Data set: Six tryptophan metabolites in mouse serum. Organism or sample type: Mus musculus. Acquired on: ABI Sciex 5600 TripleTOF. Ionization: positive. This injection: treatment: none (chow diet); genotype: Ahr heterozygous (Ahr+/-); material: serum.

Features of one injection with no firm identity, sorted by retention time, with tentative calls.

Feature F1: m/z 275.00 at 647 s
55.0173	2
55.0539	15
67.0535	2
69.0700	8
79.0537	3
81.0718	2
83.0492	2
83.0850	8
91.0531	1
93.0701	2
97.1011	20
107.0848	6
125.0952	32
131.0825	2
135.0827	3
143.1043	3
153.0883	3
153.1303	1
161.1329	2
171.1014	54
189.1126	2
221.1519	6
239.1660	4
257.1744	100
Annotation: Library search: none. No confident formula. Small ions: 69.0700 C5H9+, 55.0539 C4H7+.

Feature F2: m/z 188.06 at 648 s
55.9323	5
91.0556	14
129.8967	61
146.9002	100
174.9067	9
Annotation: Reads as inorganic or metal-containing ion.

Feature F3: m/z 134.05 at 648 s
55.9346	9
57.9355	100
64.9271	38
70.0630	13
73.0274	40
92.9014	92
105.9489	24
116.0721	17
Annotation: Reads as inorganic or metal-containing ion. This scan alone may not settle the call.

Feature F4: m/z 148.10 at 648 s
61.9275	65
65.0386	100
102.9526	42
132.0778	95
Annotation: Reads as inorganic or metal-containing ion. This scan alone may not settle the call.

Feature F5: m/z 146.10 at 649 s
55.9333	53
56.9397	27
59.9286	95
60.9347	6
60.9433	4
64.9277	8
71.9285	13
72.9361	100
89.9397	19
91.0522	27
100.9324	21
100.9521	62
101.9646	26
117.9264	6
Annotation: Reads as inorganic or metal-containing ion.

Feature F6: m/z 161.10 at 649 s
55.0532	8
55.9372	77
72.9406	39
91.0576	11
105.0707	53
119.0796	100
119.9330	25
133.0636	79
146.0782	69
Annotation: Reads as inorganic or metal-containing ion. This scan alone may not settle the call.

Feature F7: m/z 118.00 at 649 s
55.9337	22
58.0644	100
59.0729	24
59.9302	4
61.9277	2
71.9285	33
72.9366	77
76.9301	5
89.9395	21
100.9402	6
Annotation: Reads as inorganic or metal-containing ion.

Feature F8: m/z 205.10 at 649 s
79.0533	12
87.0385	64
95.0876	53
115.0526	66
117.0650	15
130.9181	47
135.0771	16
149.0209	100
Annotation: Reads as inorganic or metal-containing ion. This scan alone may not settle the call.

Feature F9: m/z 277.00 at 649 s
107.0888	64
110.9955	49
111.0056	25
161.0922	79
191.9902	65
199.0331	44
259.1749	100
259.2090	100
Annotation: Reads as inorganic or metal-containing ion. This scan alone may not settle the call.

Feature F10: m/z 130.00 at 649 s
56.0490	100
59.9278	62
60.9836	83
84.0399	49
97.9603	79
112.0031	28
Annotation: Reads as inorganic or metal-containing ion. This scan alone may not settle the call.

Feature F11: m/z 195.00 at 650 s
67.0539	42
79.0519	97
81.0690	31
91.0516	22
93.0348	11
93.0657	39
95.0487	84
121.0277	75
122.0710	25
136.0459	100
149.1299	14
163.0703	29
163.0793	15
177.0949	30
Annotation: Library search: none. No confident formula.

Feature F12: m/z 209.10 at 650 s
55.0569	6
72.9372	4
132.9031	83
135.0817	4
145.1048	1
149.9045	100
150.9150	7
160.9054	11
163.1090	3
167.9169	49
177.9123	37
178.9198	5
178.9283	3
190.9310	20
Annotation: Reads as inorganic or metal-containing ion.

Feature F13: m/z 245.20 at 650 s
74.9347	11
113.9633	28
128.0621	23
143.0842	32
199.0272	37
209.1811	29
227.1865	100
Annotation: Reads as inorganic or metal-containing ion. This scan alone may not settle the call.

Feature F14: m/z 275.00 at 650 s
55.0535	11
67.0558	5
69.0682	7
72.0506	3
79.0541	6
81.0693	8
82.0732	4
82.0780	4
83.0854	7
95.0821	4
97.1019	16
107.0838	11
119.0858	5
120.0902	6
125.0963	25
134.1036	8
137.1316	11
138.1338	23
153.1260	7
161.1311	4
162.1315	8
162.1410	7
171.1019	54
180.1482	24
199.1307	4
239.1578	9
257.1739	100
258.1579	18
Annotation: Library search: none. No confident formula.

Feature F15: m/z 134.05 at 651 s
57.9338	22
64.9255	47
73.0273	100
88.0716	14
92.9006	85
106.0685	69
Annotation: Reads as inorganic or metal-containing ion. This scan alone may not settle the call.

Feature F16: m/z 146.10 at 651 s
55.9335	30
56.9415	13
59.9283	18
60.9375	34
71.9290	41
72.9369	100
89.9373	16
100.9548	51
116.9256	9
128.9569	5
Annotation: Reads as inorganic or metal-containing ion.

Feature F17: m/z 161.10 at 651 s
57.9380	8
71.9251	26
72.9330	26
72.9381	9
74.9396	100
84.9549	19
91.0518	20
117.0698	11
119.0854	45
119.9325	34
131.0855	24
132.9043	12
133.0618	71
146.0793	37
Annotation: Reads as inorganic or metal-containing ion. This scan alone may not settle the call.

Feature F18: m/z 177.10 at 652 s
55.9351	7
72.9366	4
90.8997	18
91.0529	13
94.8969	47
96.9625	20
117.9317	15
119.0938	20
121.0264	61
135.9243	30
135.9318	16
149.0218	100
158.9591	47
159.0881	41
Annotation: Reads as inorganic or metal-containing ion. This scan alone may not settle the call.

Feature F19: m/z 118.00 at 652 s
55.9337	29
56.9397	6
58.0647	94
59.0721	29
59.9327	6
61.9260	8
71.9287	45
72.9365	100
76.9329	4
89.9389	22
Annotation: Reads as inorganic or metal-containing ion.
